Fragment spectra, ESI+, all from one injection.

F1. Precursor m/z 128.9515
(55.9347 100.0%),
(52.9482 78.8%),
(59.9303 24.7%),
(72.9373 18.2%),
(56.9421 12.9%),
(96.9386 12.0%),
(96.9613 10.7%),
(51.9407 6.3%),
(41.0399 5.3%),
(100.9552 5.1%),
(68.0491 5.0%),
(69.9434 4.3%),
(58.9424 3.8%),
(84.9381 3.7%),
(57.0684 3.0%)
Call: Likely inorganic or metal-containing ion. Confidence 0.80.

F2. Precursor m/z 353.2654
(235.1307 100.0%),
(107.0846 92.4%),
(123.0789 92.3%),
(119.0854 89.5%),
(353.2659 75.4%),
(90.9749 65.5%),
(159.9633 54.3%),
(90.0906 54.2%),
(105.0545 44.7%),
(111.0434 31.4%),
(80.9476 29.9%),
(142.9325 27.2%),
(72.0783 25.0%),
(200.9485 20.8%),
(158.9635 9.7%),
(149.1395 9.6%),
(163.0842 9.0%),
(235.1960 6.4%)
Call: Low-mass fragments fit 149.1395 C5H17N4O+, 119.0854 C9H11+, 107.0846 C8H11+, 105.0545 C4H9O3+, 90.0906 C4H12NO+.

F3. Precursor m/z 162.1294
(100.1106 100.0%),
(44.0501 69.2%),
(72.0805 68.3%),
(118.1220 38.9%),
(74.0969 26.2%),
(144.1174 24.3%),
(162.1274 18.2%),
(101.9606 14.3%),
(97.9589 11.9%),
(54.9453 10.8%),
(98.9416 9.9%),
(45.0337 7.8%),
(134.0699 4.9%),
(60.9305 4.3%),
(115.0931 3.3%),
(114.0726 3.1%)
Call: Low-mass fragments fit 72.0805 C4H10N+, 44.0501 C2H6N+.

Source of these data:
Organism: Homo sapiens
Instrument: 6545 Q-TOF LC/MS
Title: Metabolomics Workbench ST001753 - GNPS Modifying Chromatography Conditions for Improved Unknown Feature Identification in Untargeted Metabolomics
Keywords: GNPS
